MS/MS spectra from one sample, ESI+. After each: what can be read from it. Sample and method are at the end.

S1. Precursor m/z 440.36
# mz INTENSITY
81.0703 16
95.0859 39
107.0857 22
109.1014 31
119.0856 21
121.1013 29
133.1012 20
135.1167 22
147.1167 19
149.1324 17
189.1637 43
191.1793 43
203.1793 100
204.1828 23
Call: Ion formula probably C30H47O2+. What was isolated is the M+1 isotope of that ion. It comes off at 7.8 min.

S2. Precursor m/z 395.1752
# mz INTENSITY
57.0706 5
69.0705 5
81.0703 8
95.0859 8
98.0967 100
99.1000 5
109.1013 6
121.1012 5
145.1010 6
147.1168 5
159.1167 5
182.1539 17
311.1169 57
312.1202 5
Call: Low-mass fragments fit 145.1010 C11H13+, 109.1013 C8H13+, 98.0967 C6H12N+, 95.0859 C7H11+, 81.0703 C6H9+. Formula: undetermined. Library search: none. It comes off at 7.8 min.

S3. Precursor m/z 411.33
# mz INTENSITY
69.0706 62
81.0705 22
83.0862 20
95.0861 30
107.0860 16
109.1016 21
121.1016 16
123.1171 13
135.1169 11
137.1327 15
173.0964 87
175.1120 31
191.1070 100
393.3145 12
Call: Low-mass fragments fit 109.1016 C8H13+, 107.0860 C8H11+, 95.0861 C7H11+, 83.0862 C6H11+, 81.0705 C6H9+. Formula: undetermined. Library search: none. It comes off at 7.8 min.

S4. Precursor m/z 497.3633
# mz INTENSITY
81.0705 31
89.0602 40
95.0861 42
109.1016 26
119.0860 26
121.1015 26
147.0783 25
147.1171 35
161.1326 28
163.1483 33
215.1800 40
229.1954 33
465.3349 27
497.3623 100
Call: Low-mass fragments fit 163.1483 C12H19+, 147.1171 C11H15+, 95.0861 C7H11+, 89.0602 C4H9O2+, 81.0705 C6H9+. Commonly read as 89.0602 (polyethylene glycol unit), though other structures fit. Formula: undetermined. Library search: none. It comes off at 7.8 min.

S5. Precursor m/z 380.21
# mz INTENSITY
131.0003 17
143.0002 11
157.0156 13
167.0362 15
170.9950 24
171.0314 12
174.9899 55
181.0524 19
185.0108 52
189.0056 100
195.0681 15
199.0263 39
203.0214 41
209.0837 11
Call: Reads as metal adduct ion. It comes off at 7.9 min.

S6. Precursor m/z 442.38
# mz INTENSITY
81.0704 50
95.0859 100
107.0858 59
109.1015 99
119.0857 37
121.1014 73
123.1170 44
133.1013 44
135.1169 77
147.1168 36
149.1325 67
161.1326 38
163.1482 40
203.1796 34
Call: Low-mass fragments fit 149.1325 C11H17+, 135.1169 C10H15+, 109.1015 C8H13+, 107.0858 C8H11+, 95.0859 C7H11+. Formula: undetermined. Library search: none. It comes off at 7.9 min.

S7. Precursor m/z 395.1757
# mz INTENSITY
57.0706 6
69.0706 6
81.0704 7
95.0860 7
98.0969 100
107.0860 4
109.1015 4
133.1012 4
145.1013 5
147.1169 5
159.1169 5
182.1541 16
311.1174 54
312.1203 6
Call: Low-mass fragments fit 145.1013 C11H13+, 98.0969 C6H12N+, 95.0860 C7H11+, 81.0704 C6H9+, 69.0706 C5H9+. Formula: undetermined. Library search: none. It comes off at 7.9 min.

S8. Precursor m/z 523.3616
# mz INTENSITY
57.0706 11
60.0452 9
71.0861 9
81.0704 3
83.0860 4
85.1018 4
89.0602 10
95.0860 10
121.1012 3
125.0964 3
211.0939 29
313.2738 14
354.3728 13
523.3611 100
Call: Low-mass fragments fit 95.0860 C7H11+, 89.0602 C4H9O2+, 85.1018 C6H13+, 83.0860 C6H11+, 71.0861 C5H11+. Commonly read as 89.0602 (polyethylene glycol unit), though other structures fit. Formula: undetermined. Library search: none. It comes off at 7.9 min.

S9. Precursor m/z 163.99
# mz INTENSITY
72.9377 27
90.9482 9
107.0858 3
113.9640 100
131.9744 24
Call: Reads as inorganic or metal-containing ion. It comes off at 7.9 min.

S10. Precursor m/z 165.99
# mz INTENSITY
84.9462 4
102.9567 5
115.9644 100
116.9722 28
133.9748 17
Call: Reads as inorganic or metal-containing ion. It comes off at 7.9 min.

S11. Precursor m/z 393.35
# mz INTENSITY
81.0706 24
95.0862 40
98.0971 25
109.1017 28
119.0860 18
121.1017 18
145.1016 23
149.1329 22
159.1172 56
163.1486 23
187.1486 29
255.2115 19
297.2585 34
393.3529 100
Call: Low-mass fragments fit 159.1172 C12H15+, 145.1016 C11H13+, 109.1017 C8H13+, 98.0971 C6H12N+, 95.0862 C7H11+. Formula: undetermined. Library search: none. It comes off at 7.9 min.

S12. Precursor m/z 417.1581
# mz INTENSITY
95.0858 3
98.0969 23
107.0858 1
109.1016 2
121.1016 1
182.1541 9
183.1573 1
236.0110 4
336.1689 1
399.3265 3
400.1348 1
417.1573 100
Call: Low-mass fragments fit 109.1016 C8H13+, 107.0858 C8H11+, 98.0969 C6H12N+, 95.0858 C7H11+. Formula: undetermined. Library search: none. It comes off at 7.9 min.

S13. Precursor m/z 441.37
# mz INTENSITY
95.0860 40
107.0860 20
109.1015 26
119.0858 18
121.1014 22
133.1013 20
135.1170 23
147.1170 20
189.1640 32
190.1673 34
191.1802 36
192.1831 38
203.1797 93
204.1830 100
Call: Low-mass fragments fit 147.1170 C11H15+, 135.1170 C10H15+, 109.1015 C8H13+, 107.0860 C8H11+, 95.0860 C7H11+. Formula: undetermined. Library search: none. It comes off at 7.9 min.

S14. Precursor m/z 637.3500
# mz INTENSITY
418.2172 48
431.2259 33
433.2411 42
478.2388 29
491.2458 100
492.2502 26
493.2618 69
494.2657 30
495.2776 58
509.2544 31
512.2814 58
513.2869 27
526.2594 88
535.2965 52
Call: Formula: undetermined. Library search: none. It comes off at 7.9 min.

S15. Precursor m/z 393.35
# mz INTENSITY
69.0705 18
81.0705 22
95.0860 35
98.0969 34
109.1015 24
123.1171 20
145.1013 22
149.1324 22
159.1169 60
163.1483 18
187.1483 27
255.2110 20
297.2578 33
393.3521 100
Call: Low-mass fragments fit 159.1169 C12H15+, 145.1013 C11H13+, 109.1015 C8H13+, 98.0969 C6H12N+, 95.0860 C7H11+. Formula: undetermined. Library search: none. It comes off at 8.0 min.

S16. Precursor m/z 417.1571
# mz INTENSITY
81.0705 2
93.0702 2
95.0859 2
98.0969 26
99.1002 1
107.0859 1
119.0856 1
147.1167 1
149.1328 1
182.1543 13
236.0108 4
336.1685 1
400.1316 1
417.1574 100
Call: Low-mass fragments fit 98.0969 C6H12N+, 95.0859 C7H11+, 93.0702 C7H9+, 81.0705 C6H9+. Formula: undetermined. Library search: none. It comes off at 8.0 min.

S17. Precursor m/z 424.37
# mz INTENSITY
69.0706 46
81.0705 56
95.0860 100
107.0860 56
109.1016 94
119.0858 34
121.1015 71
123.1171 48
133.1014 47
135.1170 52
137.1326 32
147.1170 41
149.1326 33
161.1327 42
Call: Low-mass fragments fit 135.1170 C10H15+, 109.1016 C8H13+, 107.0860 C8H11+, 95.0860 C7H11+, 81.0705 C6H9+. Formula: undetermined. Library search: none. It comes off at 8.0 min.

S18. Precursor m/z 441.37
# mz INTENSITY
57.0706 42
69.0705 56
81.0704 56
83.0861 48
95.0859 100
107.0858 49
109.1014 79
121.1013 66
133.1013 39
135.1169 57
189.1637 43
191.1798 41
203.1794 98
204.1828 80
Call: Low-mass fragments fit 135.1169 C10H15+, 109.1014 C8H13+, 95.0859 C7H11+, 81.0704 C6H9+, 69.0705 C5H9+. Formula: undetermined. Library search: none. It comes off at 8.0 min.

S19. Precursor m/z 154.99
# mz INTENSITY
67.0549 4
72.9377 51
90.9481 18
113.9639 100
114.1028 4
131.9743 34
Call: Reads as inorganic or metal-containing ion. It comes off at 8.0 min.

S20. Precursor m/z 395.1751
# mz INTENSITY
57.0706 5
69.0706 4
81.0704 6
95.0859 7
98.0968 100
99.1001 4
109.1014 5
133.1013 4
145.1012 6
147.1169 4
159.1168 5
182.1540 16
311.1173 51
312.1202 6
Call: Low-mass fragments fit 159.1168 C12H15+, 145.1012 C11H13+, 98.0968 C6H12N+, 95.0859 C7H11+, 81.0704 C6H9+. Formula: undetermined. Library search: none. It comes off at 8.0 min.

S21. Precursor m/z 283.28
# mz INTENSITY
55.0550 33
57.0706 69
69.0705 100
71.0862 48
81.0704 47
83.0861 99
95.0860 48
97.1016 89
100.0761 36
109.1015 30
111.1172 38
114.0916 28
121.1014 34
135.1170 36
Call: Low-mass fragments fit 83.0861 C6H11+, 81.0704 C6H9+, 71.0862 C5H11+, 69.0705 C5H9+. Formula: undetermined. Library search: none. It comes off at 8.0 min.

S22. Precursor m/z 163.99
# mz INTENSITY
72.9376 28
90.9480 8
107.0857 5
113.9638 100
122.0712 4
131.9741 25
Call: Reads as inorganic or metal-containing ion. It comes off at 8.0 min.

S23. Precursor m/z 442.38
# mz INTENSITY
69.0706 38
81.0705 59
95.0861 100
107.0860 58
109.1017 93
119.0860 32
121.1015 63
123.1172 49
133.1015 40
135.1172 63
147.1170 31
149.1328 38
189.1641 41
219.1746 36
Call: Low-mass fragments fit 135.1172 C10H15+, 109.1017 C8H13+, 107.0860 C8H11+, 95.0861 C7H11+, 81.0705 C6H9+. Formula: undetermined. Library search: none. It comes off at 8.0 min.

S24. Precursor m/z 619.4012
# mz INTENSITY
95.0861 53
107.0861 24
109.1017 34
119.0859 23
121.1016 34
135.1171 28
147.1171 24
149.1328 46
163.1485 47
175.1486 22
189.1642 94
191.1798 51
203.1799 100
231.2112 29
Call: Low-mass fragments fit 163.1485 C12H19+, 149.1328 C11H17+, 135.1171 C10H15+, 109.1017 C8H13+, 95.0861 C7H11+. Formula: undetermined. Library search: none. It comes off at 8.0 min.

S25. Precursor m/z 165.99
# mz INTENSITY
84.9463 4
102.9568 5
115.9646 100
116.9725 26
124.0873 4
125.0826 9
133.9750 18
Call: Reads as inorganic or metal-containing ion. It comes off at 8.0 min.

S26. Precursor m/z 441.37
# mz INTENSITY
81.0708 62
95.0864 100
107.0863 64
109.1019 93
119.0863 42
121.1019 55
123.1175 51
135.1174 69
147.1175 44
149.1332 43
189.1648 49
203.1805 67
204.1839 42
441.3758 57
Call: Low-mass fragments fit 149.1332 C11H17+, 147.1175 C11H15+, 135.1174 C10H15+, 123.1175 C9H15+. Formula: undetermined. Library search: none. It comes off at 8.0 min.

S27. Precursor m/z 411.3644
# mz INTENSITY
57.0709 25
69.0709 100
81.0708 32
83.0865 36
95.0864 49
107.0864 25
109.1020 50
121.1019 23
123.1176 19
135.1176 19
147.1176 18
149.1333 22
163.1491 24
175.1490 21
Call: Low-mass fragments fit 135.1176 C10H15+, 123.1176 C9H15+. Formula: undetermined. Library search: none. It comes off at 8.1 min.

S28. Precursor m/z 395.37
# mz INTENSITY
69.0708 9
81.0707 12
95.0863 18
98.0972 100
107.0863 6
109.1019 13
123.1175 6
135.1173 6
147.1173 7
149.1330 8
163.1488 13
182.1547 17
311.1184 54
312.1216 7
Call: Low-mass fragments fit 163.1488 C12H19+, 149.1330 C11H17+, 147.1173 C11H15+, 135.1173 C10H15+, 123.1175 C9H15+. Formula: undetermined. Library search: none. It comes off at 8.1 min.

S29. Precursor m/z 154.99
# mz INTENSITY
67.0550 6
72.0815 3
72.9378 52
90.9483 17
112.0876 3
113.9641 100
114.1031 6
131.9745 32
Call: Reads as inorganic or metal-containing ion. It comes off at 8.1 min.

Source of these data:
Source: Euphorbiaceae
Mass spectrometer: Q-Exactive Plus
Preparation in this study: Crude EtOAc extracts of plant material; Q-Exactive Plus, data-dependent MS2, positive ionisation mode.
Method: Q-Exactive Plus, ddMS2, positive mode
Setting: New Caledonia
Material: plant crude extract
Extract: ethyl acetate
Data set: New Caledonian Euphorbiaceae part1
